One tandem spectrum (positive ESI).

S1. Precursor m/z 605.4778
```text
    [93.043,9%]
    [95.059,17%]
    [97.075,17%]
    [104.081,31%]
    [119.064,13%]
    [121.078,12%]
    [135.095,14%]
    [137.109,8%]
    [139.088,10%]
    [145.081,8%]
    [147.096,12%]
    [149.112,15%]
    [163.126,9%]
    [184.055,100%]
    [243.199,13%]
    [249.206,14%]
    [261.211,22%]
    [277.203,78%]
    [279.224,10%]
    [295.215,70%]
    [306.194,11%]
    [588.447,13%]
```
No confident formula. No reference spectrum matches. Observed at 6.5 min.

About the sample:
Study organism: Several mushrooms species
Instrument: impact HD
Run details: material: mushroom fruiting body tissue; setting: wild collected, mushroom festival, rural; extract: methanol
Title: Mount Pisgah Mushrooms 2019 Samples
MassIVE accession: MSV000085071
